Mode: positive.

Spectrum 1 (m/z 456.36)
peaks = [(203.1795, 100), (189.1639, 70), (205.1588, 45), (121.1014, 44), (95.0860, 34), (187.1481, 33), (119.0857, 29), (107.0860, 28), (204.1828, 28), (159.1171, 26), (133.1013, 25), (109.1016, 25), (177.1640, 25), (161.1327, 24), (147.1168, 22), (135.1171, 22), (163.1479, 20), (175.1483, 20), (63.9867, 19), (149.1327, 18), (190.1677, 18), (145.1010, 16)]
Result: By mass alone: 163.1479 C12H19+, 161.1327 C12H17+, 159.1171 C12H15+, 149.1327 C11H17+, 145.1010 C11H13+, 119.0857 C9H11+, 109.1016 C8H13+, 107.0860 C8H11+, 95.0860 C7H11+. No confident formula. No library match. Eluted at 340 s.

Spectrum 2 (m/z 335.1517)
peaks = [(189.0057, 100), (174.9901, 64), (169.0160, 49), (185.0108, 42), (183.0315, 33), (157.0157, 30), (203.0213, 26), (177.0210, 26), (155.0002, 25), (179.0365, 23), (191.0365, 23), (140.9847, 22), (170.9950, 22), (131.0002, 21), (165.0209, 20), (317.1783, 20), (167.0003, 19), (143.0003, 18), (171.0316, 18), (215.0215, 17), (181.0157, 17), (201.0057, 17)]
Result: Probably not a sample metabolite as such: nickel adduct ion, NiC16H27N3O+. Estimated probability 0.84. Eluted at 340 s.

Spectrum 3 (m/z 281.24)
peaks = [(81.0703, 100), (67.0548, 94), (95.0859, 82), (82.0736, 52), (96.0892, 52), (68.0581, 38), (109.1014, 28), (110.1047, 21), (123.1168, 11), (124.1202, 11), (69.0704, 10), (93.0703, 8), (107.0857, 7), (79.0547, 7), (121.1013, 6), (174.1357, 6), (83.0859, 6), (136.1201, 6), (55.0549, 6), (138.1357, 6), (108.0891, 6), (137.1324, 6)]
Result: By mass alone: 81.0703 C6H9+, 79.0547 C6H7+, 69.0704 C5H9+, 67.0548 C5H7+, 55.0549 C4H7+. No confident formula. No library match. Eluted at 341 s.

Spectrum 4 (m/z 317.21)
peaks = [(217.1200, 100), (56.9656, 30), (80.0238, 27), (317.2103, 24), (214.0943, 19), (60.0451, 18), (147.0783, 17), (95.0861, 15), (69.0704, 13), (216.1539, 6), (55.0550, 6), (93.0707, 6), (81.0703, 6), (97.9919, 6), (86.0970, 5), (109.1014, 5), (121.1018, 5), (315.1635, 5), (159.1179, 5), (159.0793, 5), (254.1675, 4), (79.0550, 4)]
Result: By mass alone: 109.1014 C8H13+, 95.0861 C7H11+, 93.0707 C7H9+, 86.0970 C5H12N+, 81.0703 C6H9+, 80.0238 C3H2N3+, 69.0704 C5H9+, 60.0451 C2H6NO+, 55.0550 C4H7+. No confident formula. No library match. Eluted at 341 s.

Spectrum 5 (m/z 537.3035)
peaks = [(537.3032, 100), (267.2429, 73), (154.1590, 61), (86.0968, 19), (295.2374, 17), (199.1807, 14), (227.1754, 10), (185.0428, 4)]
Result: By mass alone: 154.1590 C10H20N+, 86.0968 C5H12N+. Possible markers: 86.0968 (leucine or isoleucine immonium). No confident formula. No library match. Eluted at 343 s.

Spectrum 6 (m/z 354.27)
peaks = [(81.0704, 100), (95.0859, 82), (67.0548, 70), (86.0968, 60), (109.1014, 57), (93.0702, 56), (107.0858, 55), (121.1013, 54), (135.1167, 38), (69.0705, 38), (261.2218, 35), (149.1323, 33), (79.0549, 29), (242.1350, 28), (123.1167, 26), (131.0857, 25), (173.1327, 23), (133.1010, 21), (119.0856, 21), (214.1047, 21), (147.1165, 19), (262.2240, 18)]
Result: By mass alone: 149.1323 C11H17+, 131.0857 C10H11+, 123.1167 C9H15+, 119.0856 C9H11+, 109.1014 C8H13+, 107.0858 C8H11+, 95.0859 C7H11+, 93.0702 C7H9+, 86.0968 C5H12N+, 81.0704 C6H9+, 79.0549 C6H7+, 69.0705 C5H9+, 67.0548 C5H7+. Possible markers: 86.0968 (leucine or isoleucine immonium). No confident formula. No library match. Eluted at 344 s.

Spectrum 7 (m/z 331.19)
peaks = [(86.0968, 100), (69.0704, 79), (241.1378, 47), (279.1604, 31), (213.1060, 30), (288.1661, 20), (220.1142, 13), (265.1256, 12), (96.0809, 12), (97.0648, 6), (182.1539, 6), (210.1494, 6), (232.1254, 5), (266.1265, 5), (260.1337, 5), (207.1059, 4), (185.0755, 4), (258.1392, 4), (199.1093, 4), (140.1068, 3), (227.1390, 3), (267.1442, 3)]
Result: By mass alone: 97.0648 C6H9O+, 96.0809 C6H10N+, 86.0968 C5H12N+, 69.0704 C5H9+. Possible markers: 86.0968 (leucine or isoleucine immonium). No confident formula. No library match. Eluted at 344 s.

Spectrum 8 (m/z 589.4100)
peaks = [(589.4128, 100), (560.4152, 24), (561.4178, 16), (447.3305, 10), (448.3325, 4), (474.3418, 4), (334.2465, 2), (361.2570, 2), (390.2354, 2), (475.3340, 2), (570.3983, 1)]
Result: Best ion formula, uncertain: C30H55N5NaO5+. The selected precursor is its M+1 isotope peak. Estimated probability 0.63. Eluted at 345 s.

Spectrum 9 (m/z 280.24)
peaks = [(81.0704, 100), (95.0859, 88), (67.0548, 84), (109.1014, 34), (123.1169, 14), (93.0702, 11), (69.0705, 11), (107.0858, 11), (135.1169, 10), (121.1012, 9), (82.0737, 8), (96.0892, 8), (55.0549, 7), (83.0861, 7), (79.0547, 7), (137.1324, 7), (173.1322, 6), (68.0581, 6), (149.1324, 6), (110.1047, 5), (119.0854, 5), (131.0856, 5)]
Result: By mass alone: 149.1324 C11H17+, 137.1324 C10H17+, 123.1169 C9H15+, 109.1014 C8H13+, 107.0858 C8H11+, 95.0859 C7H11+, 93.0702 C7H9+, 83.0861 C6H11+, 81.0704 C6H9+, 79.0547 C6H7+, 69.0705 C5H9+, 67.0548 C5H7+, 55.0549 C4H7+. No confident formula. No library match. Eluted at 347 s.

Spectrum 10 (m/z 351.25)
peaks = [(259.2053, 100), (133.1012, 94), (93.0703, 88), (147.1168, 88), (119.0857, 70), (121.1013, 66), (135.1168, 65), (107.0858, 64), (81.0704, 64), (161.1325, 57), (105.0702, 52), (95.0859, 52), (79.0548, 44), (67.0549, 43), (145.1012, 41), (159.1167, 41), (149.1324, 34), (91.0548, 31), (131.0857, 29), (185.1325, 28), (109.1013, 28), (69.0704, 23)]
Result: By mass alone: 149.1324 C11H17+, 145.1012 C11H13+, 131.0857 C10H11+, 119.0857 C9H11+, 109.1013 C8H13+, 107.0858 C8H11+, 105.0702 C8H9+, 95.0859 C7H11+, 93.0703 C7H9+, 91.0548 C7H7+, 81.0704 C6H9+, 79.0548 C6H7+, 69.0704 C5H9+, 67.0549 C5H7+. Possible markers: 91.0548 (benzyl or tropylium). No confident formula. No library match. Eluted at 348 s.

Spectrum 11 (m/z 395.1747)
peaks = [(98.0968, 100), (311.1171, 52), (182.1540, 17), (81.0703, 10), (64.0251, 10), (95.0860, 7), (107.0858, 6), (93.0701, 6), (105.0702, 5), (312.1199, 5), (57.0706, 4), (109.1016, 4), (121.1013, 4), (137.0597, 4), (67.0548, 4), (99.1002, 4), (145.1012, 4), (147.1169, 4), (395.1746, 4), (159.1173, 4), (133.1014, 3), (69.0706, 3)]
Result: By mass alone: 107.0858 C8H11+, 105.0702 C8H9+, 98.0968 C6H12N+, 95.0860 C7H11+, 93.0701 C7H9+, 81.0703 C6H9+. No confident formula. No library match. Eluted at 348 s.

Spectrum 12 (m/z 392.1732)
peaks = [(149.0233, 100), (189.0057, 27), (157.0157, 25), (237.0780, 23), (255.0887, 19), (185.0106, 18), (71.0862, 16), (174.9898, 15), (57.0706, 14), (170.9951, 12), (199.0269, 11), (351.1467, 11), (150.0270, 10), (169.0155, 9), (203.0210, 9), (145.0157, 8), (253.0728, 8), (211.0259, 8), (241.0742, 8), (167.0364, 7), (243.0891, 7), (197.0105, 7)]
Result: Probably not a sample metabolite as such: calcium adduct ion, CaC17H28N4O4+. Estimated probability 0.73. Eluted at 350 s.

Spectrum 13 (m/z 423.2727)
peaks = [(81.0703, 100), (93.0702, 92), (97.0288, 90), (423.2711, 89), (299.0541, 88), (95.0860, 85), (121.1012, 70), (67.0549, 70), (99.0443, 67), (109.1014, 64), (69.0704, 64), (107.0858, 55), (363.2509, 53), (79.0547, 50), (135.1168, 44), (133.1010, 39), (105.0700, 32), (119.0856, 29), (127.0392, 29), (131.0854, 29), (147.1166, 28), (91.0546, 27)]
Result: By mass alone: 131.0854 C10H11+, 127.0392 C6H7O3+, 119.0856 C9H11+, 109.1014 C8H13+, 107.0858 C8H11+, 105.0700 C8H9+, 99.0443 C5H7O2+, 97.0288 C5H5O2+, 95.0860 C7H11+, 93.0702 C7H9+, 91.0546 C7H7+, 81.0703 C6H9+, 79.0547 C6H7+, 69.0704 C5H9+, 67.0549 C5H7+. Possible markers: 91.0546 (benzyl or tropylium). No confident formula. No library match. Eluted at 352 s.

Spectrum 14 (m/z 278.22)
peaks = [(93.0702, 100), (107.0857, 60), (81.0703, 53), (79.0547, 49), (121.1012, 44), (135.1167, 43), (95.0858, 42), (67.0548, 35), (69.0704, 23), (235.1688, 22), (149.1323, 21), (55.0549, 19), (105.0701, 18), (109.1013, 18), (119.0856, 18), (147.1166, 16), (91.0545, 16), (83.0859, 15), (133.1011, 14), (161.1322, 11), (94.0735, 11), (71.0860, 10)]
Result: Composition C18H29O2+; not identified further. The selected precursor is its M+1 isotope peak. Estimated probability 0.92. Eluted at 353 s.

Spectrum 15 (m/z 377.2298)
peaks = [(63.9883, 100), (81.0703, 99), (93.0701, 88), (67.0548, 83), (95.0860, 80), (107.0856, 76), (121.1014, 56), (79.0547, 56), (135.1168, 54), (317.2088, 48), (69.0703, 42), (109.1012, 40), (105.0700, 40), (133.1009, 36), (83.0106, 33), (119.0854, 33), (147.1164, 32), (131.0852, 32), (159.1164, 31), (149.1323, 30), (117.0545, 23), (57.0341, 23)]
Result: By mass alone: 149.1323 C11H17+, 131.0852 C10H11+, 119.0854 C9H11+, 117.0545 C5H9O3+, 109.1012 C8H13+, 107.0856 C8H11+, 105.0700 C8H9+, 95.0860 C7H11+, 93.0701 C7H9+, 81.0703 C6H9+, 79.0547 C6H7+, 69.0703 C5H9+, 67.0548 C5H7+, 57.0341 C3H5O+. No confident formula. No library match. Eluted at 353 s.

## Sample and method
Sample origin: Euphorbiaceae
Acquired on: Q-Exactive Plus
Preparation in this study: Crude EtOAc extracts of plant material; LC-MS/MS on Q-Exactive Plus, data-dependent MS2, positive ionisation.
Method: Q-Exactive Plus, ddMS2, positive mode
Setting: New Caledonia
Extract: ethyl acetate
Material: plant crude extract
Title: New Caledonian Euphorbiaceae part2
Accession: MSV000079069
